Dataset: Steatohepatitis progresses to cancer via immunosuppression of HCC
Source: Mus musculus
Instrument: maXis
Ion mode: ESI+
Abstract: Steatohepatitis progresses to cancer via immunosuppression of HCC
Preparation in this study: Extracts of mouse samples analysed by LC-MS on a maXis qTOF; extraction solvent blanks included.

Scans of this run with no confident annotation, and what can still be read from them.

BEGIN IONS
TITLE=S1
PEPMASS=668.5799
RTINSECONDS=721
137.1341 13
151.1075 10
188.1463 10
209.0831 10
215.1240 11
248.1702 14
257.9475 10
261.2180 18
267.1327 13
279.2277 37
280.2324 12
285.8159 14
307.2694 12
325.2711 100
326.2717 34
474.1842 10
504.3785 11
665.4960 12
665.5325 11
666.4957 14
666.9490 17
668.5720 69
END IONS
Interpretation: Best ion formula, uncertain: C40H78NO6+.

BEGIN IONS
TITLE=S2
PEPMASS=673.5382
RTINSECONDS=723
135.1145 5 C10H15+
195.1360 6 C12H19O2+
215.1799 7
263.2362 4 C18H31O+
275.1972 7 C18H27O2+
281.2469 13 C18H33O2+
282.2506 5
299.2571 24 C18H35O3+
321.2509 5
339.2629 6 C24H35O+
357.2764 100 C24H37O2+
358.2817 30
375.2801 5
END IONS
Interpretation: [M+H]+ of C42H72O6; probably CCCCCCCCC=CCCCCCCCC(=O)OC1CCC2(C)C(C1)CC(O)C1C2CC(O)C2(C)C(C(C)CCC(=O)O)CCC12 or a near isomer. Confidence 0.77.

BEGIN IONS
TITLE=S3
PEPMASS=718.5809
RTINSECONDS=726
121.0994 8 C9H13+
184.0759 18
264.2674 7 C18H34N+
282.2774 15 C18H36NO+
284.2959 10
300.2893 8 C18H38NO2+
318.2975 7 C18H40NO3+
337.2669 7
520.5044 14 C34H66NO2+
536.5048 33
537.5067 10
538.5194 40
539.5184 9
554.5169 52
555.5194 16
556.5282 100 C34H70NO4+
557.5362 35
559.5439 7 C38H71O2+
577.5099 8 C37H69O4+
715.3901 9
716.4523 7
718.5895 27
END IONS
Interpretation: C40H80NO9+; most likely C40H79NO9 as [M+H]+. No structure assigned. Confidence 0.78.

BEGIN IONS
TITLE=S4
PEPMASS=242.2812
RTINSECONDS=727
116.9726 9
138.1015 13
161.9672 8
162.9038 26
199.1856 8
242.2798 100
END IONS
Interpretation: Best ion formula, uncertain: C16H36N+. This scan alone may not settle the call.

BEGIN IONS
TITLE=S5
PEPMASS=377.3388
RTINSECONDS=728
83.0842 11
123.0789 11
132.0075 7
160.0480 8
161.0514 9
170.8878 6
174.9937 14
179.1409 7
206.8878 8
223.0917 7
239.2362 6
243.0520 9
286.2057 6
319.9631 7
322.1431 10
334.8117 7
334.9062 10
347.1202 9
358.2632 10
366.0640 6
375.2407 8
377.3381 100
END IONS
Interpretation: Best ion formula, uncertain: C25H45O2+. This scan alone may not settle the call.

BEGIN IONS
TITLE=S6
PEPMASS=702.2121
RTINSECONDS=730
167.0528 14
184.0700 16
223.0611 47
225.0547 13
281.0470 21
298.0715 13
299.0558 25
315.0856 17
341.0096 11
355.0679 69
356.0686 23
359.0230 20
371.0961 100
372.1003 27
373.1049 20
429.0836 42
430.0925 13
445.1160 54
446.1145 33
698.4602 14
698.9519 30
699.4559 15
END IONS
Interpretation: Likely siloxane background ion. Confidence 0.95.

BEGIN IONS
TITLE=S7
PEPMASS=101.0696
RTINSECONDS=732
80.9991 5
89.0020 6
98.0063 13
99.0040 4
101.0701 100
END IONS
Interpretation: Composition C4H9N2O+; not identified further. This scan alone may not settle the call.

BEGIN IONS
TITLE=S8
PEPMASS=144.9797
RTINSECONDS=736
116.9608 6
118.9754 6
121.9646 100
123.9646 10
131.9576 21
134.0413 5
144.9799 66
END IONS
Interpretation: Likely inorganic or metal-containing ion. Confidence 0.80.

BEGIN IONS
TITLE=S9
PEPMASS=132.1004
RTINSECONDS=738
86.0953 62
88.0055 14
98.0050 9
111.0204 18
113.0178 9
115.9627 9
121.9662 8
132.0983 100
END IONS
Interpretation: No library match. Ranked ion formulas (unconfirmed): C6H14NO2+ (28% of fragment height). Losses from the precursor: CH2O2 to 86.0953. Fragments with one fitting formula: 86.0953 C5H12N+. Often a marker: 86.0953 (leucine or isoleucine immonium); isomers are possible.

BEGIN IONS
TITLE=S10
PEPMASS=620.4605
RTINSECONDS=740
155.0122 5
183.1717 7 C12H23O+
226.2116 9
257.2091 100 C15H29O3+
258.2091 27
279.2647 8 C19H35O+
280.2665 5
364.2577 18 C18H39NO4P+
479.4409 19 C31H59O3+
540.0035 6
600.5572 6
604.4714 6
617.4172 10
617.4737 13
617.5181 15
617.5864 11
618.4202 9
618.4695 8
618.5065 9
618.5847 7
618.9257 8
620.4670 30
END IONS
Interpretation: Probably PE O-28:1, C33H66NO7P, as [M+H]+. Confidence 0.75.

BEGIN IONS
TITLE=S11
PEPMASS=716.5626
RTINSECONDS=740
97.1010 7 C7H13+
184.0719 14
252.2614 12
264.2661 100 C18H34N+
265.2706 15
282.2824 11
296.9939 7
393.2574 7 C23H37O5+
412.2041 7
518.4941 12
536.5015 42 C34H66NO3+
537.5163 20 C35H69O3+
554.5082 9 C34H68NO4+
582.5398 8 C36H72NO4+
664.4235 7
698.5517 36 C40H76NO8+
699.5533 32
713.5798 9
714.2383 7
714.3597 7
714.4516 11
714.9038 7
END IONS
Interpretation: Probably HexCer 34:1;O3, C40H77NO9, as [M+H]+. Confidence 0.75.

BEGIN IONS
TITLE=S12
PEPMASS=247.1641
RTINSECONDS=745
80.9463 10
124.0856 100 C6H10N3+
125.0913 12
148.0952 9
150.0602 5
165.1188 13
185.8852 7
204.0471 9
205.8745 5
217.8834 4
247.1643 31 precursor
END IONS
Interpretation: Best ion formula, uncertain: C12H19N6+. This scan alone may not settle the call. Confidence 0.82.

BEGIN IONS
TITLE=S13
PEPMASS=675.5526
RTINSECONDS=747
135.1153 11 C10H15+
211.1435 5
215.1750 8
229.1590 5
247.2401 5 C18H31+
261.1841 7 C17H25O2+
283.2612 22 C18H35O2+
284.2650 7
311.2659 6
321.2563 13 C24H33+
339.2650 19 C24H35O+
357.2772 100 C24H37O2+
358.2780 35
373.2752 10
375.2830 12 C24H39O3+
389.2694 9
390.2746 7
391.2654 5
672.5113 6
673.4643 5
673.5017 8
675.5446 8 precursor
END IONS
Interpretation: C42H75O6+; most likely C42H74O6 as [M+H]+. No structure assigned. Confidence 0.84.
Possible structures for C42H74O6 [M+H]+ (probability): CCCCCCC(O)CCCCCCCCCCC(=O)OC1CCC2(C)C(CCC3C2CC(O)C2(C)C(C(C)CCC(=O)O)CCC32)C1 (in silico) (0.08); CCCCCCC(O)CCCCCCCCCCC(=O)OC1CCC2(C)C(C1)CC(O)C1C2CCC2(C)C(C(C)CCC(=O)O)CCC12 (in silico) (0.06); none of these (0.86)

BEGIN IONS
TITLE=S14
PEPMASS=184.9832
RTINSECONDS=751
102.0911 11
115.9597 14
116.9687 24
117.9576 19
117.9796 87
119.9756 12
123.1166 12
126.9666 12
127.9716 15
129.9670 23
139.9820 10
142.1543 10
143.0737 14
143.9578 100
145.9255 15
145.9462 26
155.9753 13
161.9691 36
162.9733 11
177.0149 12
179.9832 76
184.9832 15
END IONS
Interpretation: Likely inorganic or metal-containing ion. Confidence 0.80.

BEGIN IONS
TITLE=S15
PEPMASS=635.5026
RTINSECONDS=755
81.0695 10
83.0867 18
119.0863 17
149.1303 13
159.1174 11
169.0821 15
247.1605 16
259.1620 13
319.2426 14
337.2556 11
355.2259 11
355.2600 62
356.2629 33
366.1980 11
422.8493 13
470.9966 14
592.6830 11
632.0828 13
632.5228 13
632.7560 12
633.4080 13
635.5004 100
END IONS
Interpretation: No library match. Formula: undetermined. Fragments with one fitting formula: 81.0695 C6H9+.

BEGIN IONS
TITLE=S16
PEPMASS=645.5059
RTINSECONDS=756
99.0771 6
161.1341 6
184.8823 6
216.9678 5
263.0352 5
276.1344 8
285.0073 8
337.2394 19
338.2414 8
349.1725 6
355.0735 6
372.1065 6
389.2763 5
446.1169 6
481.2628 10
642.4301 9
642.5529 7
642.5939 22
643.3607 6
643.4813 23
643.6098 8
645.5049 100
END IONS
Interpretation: Best ion formula, uncertain: C40H69O6+.

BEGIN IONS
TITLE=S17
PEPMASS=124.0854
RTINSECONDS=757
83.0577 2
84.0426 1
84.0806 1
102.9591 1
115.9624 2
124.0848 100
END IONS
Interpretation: Composition C6H10N3+; not identified further. This scan alone may not settle the call.

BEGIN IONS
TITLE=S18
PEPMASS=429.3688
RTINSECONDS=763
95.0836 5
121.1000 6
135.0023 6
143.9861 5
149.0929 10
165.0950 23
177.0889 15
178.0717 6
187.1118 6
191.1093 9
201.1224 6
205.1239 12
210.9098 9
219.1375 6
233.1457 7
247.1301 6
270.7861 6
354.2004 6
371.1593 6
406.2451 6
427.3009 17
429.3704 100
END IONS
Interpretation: Best ion formula, uncertain: C29H49O2+.

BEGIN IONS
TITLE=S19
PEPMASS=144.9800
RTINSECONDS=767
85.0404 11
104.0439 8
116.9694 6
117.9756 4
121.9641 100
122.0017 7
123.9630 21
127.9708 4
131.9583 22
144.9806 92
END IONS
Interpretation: Likely inorganic or metal-containing ion. Confidence 0.80.

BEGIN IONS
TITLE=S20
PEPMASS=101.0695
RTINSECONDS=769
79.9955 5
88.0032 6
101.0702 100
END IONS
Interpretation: Best ion formula, uncertain: C4H9N2O+.

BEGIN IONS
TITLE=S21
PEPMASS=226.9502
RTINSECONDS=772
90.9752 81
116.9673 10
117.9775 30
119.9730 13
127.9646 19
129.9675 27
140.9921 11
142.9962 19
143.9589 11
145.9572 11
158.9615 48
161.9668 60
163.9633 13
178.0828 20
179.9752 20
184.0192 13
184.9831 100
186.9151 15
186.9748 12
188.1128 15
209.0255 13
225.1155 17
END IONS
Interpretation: Likely inorganic or metal-containing ion. Confidence 0.80.

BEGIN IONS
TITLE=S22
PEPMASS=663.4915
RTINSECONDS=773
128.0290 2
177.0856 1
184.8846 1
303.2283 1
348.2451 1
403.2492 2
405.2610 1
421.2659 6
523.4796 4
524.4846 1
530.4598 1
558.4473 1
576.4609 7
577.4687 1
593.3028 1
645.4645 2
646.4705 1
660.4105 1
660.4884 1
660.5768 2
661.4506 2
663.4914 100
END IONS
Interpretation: Best ion formula, uncertain: C36H72O8P+. This scan alone may not settle the call.
